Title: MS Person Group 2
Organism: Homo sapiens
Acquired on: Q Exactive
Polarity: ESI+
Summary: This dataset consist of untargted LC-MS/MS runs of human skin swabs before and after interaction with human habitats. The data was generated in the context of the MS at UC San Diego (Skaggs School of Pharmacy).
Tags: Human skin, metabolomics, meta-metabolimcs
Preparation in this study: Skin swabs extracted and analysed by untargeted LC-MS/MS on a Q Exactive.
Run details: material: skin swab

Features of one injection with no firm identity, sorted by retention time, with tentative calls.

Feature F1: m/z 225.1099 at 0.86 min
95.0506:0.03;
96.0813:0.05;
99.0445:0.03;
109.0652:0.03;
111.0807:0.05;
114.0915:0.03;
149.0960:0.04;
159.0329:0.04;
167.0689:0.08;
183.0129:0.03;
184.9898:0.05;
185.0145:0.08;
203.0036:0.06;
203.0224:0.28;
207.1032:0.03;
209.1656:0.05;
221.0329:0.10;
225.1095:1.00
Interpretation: C10H18NaO4+; most likely C10H18O4 as [M+Na]+. No structure assigned.

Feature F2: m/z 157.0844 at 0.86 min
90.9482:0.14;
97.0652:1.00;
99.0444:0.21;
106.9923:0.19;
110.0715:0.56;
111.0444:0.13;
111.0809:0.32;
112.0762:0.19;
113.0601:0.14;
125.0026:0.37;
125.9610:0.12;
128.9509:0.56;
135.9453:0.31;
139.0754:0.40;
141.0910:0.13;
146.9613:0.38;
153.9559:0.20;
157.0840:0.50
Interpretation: Small ions: 141.0910 C8H13O2+, 113.0601 C6H9O2+, 112.0762 C6H10NO+, 111.0444 C6H7O2+, 110.0715 C5H8N3+, 99.0444 C5H7O2+. Often a marker: 110.0715 (histidine immonium); isomers are possible. No formula scored well. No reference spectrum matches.

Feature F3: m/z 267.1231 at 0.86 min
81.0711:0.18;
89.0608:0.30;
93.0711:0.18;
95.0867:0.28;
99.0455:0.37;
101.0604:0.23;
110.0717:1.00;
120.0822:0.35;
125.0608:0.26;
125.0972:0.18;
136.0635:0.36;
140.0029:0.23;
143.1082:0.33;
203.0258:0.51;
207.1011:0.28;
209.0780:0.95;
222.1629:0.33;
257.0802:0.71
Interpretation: Small ions: 101.0604 C5H9O2+. No formula scored well. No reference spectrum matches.

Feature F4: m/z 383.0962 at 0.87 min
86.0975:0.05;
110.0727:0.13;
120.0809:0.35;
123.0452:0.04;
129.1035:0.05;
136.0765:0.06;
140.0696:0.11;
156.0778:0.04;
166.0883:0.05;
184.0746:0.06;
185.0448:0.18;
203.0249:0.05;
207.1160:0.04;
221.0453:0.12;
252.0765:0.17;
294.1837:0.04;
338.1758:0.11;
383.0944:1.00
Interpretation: Small ions: 136.0765 C8H10NO+, 120.0809 C8H10N+. Often a marker: 136.0765 (tyrosine immonium), 120.0809 (phenylalanine immonium); isomers are possible. Formula candidates: C11H20N4O9P+, score 0.12. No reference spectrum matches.

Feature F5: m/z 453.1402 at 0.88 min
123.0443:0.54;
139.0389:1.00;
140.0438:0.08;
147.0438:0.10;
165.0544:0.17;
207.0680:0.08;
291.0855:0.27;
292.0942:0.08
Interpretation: [M+H]+ of C21H24O11; a weak lead is Catechin 7-O-glucopyranoside, OCC1OC(Oc2cc(O)c3c(c2)OC(c2ccc(O)c(O)c2)C(O)C3)C(O)C(O)C1O or something close to it. Class: Flavonoids.
Structure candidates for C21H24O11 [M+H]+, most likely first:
- Catechin 7-O-glucopyranoside, OCC1OC(Oc2cc(O)c3c(c2)OC(c2ccc(O)c(O)c2)C(O)C3)C(O)C(O)C1O, p=50%
- Catechin-5-O-glucoside, OCC1OC(Oc2cc(O)cc3c2CC(O)C(c2ccc(O)c(O)c2)O3)C(O)C(O)C1O, p=17%
- Catechin 4'-O-glucopyranoside, OCC1OC(Oc2ccc(C3Oc4cc(O)cc(O)c4CC3O)cc2O)C(O)C(O)C1O, p=7%
- Catechin 3'-glucoside, OCC1OC(Oc2cc(C3Oc4cc(O)cc(O)c4CC3O)ccc2O)C(O)C(O)C1O, p=5%
- other, p=21%
Peaks:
- 123.0443 C7H7O2+
- 139.0389 C7H7O3+
- 147.0438 C9H7O2+
- 165.0544 C9H9O3+
- 291.0855 C15H15O6+

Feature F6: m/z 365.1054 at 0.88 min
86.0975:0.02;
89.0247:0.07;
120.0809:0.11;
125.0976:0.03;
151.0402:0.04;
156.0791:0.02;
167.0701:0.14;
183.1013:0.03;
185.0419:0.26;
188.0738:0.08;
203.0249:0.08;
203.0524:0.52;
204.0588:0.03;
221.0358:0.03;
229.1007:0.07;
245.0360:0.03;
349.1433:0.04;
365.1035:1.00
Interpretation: Precursor loses C6H10O5 to 203.0524, C6H12O6 to 185.0419. Small ions: 120.0809 C8H10N+. Often a marker: 120.0809 (phenylalanine immonium); isomers are possible. Formula candidates: C15H23N2NaO3PS+, score 0.08. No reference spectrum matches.

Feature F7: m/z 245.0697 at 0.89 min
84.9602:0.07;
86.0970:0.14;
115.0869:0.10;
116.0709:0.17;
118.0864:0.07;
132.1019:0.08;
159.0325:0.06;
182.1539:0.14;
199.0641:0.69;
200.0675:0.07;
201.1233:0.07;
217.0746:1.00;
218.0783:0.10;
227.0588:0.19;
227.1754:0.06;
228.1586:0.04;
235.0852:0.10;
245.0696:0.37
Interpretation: Reads as metal adduct ion. A better scan would help confirm this.

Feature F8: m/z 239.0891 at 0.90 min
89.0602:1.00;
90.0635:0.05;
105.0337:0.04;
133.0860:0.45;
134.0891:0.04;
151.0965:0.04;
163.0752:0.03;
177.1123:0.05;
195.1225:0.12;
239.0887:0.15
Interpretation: C10H16NaO5+; most likely C10H16O5 as [M+Na]+. No structure assigned. A better scan would help confirm this.
Peaks:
- 89.0602 C4H9O2+
- 133.0860 C6H13O3+
- 239.0887 C10H16NaO5+ precursor

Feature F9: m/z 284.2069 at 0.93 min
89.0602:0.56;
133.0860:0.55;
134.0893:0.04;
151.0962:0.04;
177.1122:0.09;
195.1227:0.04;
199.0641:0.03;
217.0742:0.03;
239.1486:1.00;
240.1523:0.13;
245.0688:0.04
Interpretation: Tentatively 3,6,9,12,15-Pentaoxaheptadecan-1-ol, CCOCCOCCOCCOCCOCCO (C12H26O6, [M+NH4]+).
Structure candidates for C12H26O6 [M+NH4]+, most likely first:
- 3,6,9,12,15-Pentaoxaheptadecan-1-ol, CCOCCOCCOCCOCCOCCO, p=54%
- other, p=46%
Peaks:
- 89.0602 C4H9O2+
- 133.0860 C6H13O3+
- 151.0962 C6H15O4+
- 239.1486 C10H23O6+ (C2H7N lost)

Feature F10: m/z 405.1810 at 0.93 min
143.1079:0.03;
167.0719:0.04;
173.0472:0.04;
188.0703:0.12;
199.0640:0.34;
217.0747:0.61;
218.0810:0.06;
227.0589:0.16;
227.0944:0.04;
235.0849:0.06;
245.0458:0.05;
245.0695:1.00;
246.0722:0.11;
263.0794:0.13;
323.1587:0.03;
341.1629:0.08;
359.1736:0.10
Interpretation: Formula candidates: C21H26FN2O5+, score 0.13. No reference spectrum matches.

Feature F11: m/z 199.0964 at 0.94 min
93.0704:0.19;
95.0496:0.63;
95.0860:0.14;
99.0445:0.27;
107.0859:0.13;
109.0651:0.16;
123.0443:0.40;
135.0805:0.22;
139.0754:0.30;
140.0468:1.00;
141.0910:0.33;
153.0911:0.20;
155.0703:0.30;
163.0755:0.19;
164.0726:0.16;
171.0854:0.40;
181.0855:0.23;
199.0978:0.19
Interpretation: C10H15O4+; most likely C10H14O4 as [M+H]+. No structure assigned. A better scan would help confirm this.
Peaks:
- 93.0704 C7H9+
- 95.0496 C6H7O+
- 95.0860 C7H11+
- 99.0445 C5H7O2+
- 107.0859 C8H11+ (C2H4O4 lost)
- 109.0651 C7H9O+ (C3H6O3 lost)
- 123.0443 C7H7O2+ (C3H8O2 lost)
- 139.0754 C8H11O2+ (C2H4O2 lost)
- 140.0468 C7H8O3+•
- 141.0910 C8H13O2+ (C2H2O2 lost)
- 153.0911 C9H13O2+ (CH2O2 lost)
- 155.0703 C8H11O3+ (C2H4O lost)
- 163.0755 C10H11O2+ (2 H2O lost)
- 181.0855 C10H13O3+ (H2O lost)
- 199.0978 C10H15O4+ precursor

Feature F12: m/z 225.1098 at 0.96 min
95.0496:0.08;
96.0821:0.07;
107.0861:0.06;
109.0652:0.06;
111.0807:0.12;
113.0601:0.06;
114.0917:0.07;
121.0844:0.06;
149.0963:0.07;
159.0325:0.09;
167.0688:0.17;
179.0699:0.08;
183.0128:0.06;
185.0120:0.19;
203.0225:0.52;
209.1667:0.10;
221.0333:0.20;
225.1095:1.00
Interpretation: Small ions: 114.0917 C6H12NO+, 113.0601 C6H9O2+, 111.0807 C7H11O+. No formula scored well. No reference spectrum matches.

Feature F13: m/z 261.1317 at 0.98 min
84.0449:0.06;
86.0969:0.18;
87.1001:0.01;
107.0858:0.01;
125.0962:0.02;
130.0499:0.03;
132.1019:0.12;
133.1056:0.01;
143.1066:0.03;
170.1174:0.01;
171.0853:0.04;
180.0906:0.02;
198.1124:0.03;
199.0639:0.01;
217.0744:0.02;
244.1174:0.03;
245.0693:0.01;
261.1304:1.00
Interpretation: Small ions: 143.1066 C8H15O2+, 132.1019 C6H14NO2+, 86.0969 C5H12N+, 84.0449 C4H6NO+. Often a marker: 86.0969 (leucine or isoleucine immonium), 84.0449 (glutamate or glutamine fragment); isomers are possible. No formula scored well. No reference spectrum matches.

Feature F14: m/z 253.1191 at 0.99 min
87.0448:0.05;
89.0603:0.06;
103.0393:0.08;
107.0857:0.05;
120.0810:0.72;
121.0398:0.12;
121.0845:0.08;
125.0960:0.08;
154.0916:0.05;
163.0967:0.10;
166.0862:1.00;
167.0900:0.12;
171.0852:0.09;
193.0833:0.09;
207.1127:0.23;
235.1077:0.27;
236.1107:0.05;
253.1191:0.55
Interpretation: C12H17N2O4+; most likely C12H16N2O4 as [M+H]+. No structure assigned.
Peaks:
- 87.0448 C4H7O2+
- 89.0603 C4H9O2+
- 103.0393 C4H7O3+
- 107.0857 C8H11+
- 120.0810 C8H10N+
- 121.0398 C6H5N2O+
- 166.0862 C9H12NO2+ (C3H5NO2 lost)
- 207.1127 C11H15N2O2+ (CH2O2 lost)
- 235.1077 C12H15N2O3+ (H2O lost)
- 253.1191 C12H17N2O4+ precursor

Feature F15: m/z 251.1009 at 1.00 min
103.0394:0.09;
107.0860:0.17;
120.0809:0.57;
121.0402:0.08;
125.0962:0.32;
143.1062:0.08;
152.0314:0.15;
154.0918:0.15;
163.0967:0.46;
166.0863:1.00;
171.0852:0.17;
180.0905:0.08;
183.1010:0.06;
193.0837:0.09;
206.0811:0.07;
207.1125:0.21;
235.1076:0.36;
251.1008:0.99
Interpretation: Best ion formula, uncertain: C10H16N2NaO4+. A better scan would help confirm this.
Structure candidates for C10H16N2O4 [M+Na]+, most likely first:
- 3-(3,6-dioxo-5-propan-2-ylpiperazin-2-yl)propanoic acid, CC(C)C1NC(=O)C(CCC(=O)O)NC1=O, p=23%
- other, p=77%
Peaks:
- 103.0394 C4H7O3+
- 107.0860 C8H11+
- 120.0809 C8H10N+
- 121.0402 C6H5N2O+
- 143.1062 C8H15O2+
- 152.0314 C5H7NNaO3+ (C5H9NO lost)
- 163.0967 C7H15O4+ (C3HN2Na lost)
- 166.0863 C9H12NO2+ (CH4NNaO2 lost)
- 183.1010 C10H15O3+ (HN2NaO lost)
- 193.0837 C9H14NaO3+ (CH2N2O lost)
- 251.1008 C10H16N2NaO4+ precursor

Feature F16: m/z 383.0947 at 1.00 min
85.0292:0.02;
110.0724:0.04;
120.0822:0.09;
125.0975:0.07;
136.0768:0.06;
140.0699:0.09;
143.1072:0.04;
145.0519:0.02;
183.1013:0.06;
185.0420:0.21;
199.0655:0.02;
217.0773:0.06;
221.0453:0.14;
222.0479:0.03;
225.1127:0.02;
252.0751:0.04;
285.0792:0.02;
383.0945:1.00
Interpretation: Small ions: 143.1072 C8H15O2+, 85.0292 C4H5O2+. No formula scored well. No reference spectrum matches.

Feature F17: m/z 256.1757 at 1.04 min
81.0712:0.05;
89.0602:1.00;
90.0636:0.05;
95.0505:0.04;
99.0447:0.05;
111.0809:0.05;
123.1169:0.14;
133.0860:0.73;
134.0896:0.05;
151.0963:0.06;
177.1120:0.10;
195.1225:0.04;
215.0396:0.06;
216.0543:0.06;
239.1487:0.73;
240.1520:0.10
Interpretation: [M+NH4]+ of C10H22O6, probably pentaethylene glycol, OCCOCCOCCOCCOCCO. Class: Organooxygen compounds.
Structure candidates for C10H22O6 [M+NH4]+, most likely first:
- pentaethylene glycol, OCCOCCOCCOCCOCCO, p=79%
- other, p=21%
Peaks:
- 89.0602 C4H9O2+
- 99.0447 C5H7O2+
- 111.0809 C7H11O+
- 123.1169 C9H15+
- 133.0860 C6H13O3+
- 151.0963 C6H15O4+
- 177.1120 C8H17O4+ (C2H9NO2 lost)
- 195.1225 C8H19O5+ (C2H7NO lost)
- 239.1487 C10H23O6+ (NH3 lost)

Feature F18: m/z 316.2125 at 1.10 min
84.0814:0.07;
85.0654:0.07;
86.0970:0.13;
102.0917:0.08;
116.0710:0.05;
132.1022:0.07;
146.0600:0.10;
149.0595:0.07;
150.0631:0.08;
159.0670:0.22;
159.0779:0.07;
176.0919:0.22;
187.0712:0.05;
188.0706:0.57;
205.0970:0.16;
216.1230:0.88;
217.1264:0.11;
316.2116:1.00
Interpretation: Best ion formula, uncertain: C16H30NO5+. A better scan would help confirm this.
Structure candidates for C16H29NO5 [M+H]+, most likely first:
- COC(=O)CCC(=O)OCCN1C(C)(C)CC(O)CC1(C)C, p=23%
- other, p=77%
Peaks:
- 84.0814 C5H10N+
- 85.0654 C5H9O+
- 86.0970 C5H12N+
- 102.0917 C5H12NO+
- 116.0710 C5H10NO2+
- 132.1022 C6H14NO2+
- 146.0600 C9H8NO+
- 149.0595 C9H9O2+
- 176.0919 C7H14NO4+
- 216.1230 C10H18NO4+
- 316.2116 C16H30NO5+ precursor

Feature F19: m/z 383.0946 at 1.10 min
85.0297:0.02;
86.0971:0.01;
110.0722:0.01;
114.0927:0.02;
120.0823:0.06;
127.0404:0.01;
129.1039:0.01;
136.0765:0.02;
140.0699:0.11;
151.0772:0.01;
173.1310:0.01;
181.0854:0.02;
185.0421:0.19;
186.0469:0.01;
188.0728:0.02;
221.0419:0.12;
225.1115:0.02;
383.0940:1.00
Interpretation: Precursor loses C6H10O5 to 221.0419. Small ions: 136.0765 C8H10NO+, 86.0971 C5H12N+. No formula scored well. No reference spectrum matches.

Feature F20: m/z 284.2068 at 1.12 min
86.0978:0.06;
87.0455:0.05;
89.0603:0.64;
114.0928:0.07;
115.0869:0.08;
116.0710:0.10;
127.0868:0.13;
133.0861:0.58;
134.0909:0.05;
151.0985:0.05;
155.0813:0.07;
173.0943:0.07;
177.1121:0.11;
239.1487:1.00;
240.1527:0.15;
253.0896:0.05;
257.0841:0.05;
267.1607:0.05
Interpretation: C12H30NO6+; most likely C12H26O6 as [M+NH4]+. No structure assigned. A better scan would help confirm this.
Peaks:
- 89.0603 C4H9O2+
- 133.0861 C6H13O3+
- 239.1487 C10H23O6+ (C2H7N lost)

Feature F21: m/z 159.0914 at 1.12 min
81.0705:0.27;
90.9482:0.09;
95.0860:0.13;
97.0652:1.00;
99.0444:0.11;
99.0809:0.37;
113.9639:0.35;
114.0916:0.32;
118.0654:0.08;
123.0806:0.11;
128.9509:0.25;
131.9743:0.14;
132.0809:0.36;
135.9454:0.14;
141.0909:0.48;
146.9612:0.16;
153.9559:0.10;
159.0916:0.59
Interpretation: Composition C10H11N2+; not identified further. A better scan would help confirm this. Some main peaks are unassigned, so the spectrum may be mixed.

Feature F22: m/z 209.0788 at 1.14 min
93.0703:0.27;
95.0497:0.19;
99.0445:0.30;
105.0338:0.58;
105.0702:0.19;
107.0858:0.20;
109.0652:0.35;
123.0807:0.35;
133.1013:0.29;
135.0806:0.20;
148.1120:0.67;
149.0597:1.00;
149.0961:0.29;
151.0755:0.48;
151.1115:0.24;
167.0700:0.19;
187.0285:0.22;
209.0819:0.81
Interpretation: Small ions: 109.0652 C7H9O+, 107.0858 C8H11+, 99.0445 C5H7O2+, 95.0497 C6H7O+, 93.0703 C7H9+. No formula scored well. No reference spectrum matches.

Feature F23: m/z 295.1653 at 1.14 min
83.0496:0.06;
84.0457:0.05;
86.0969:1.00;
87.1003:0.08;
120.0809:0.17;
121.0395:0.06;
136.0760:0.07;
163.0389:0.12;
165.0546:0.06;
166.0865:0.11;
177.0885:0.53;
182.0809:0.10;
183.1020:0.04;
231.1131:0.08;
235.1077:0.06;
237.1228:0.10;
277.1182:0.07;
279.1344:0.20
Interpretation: [M+H]+ of C15H22N2O4; a weak lead is H-Leu-Tyr-OH, CC(C)CC(N)C(=O)NC(Cc1ccc(O)cc1)C(=O)O or something close to it.
Structure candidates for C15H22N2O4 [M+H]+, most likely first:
- H-Leu-Tyr-OH, CC(C)CC(N)C(=O)NC(Cc1ccc(O)cc1)C(=O)O, p=52%
- Ile-Tyr, CCC(C)C(N)C(=O)NC(Cc1ccc(O)cc1)C(=O)O, p=16%
- 2-(6-aminohexanoylamino)-3-(4-hydroxyphenyl)propanoic acid, NCCCCCC(=O)NC(Cc1ccc(O)cc1)C(=O)O, p=4%
- other, p=28%
Peaks:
- 83.0496 C5H7O+
- 86.0969 C5H12N+
- 120.0809 C8H10N+
- 121.0395 C6H5N2O+
- 136.0760 C8H10NO+
- 163.0389 C9H7O3+
- 165.0546 C9H9O3+
- 166.0865 C9H12NO2+
- 182.0809 C9H12NO3+
- 183.1020 C10H15O3+
- 231.1131 C13H15N2O2+ (C2H8O2 lost)
- 235.1077 C12H15N2O3+ (C3H8O lost)
- 237.1228 C12H17N2O3+ (C3H6O lost)
- 279.1344 C14H19N2O4+ (CH4 lost)

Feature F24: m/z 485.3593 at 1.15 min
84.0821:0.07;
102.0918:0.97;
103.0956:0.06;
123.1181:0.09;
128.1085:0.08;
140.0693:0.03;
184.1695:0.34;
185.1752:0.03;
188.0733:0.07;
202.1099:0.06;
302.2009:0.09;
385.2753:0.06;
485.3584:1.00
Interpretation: C26H49N2O6+; most likely C26H48N2O6 as [M+H]+. No structure assigned. A better scan would help confirm this.
Structure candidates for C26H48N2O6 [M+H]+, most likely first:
- CC1(C)CC(OC(=O)CCC(=O)OC2CC(C)(C)N(CCO)C(C)(C)C2)CC(C)(C)N1CCO, p=40%
- CCON1C(C)(C)CC(OC(=O)CCC(=O)OC2CC(C)(C)N(OCC)C(C)(C)C2)CC1(C)C, p=4%
- other, p=56%
Peaks:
- 102.0918 C5H12NO+
- 184.1695 C11H22NO+
- 385.2753 C25H37O3+
- 485.3584 C26H49N2O6+ precursor

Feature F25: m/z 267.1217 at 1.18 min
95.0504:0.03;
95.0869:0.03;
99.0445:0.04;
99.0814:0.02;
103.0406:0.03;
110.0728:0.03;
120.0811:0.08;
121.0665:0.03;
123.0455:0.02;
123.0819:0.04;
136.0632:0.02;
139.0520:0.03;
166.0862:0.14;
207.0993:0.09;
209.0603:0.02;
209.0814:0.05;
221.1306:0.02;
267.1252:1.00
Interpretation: Small ions: 120.0811 C8H10N+, 99.0445 C5H7O2+. Often a marker: 120.0811 (phenylalanine immonium); isomers are possible. No formula scored well. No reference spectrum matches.
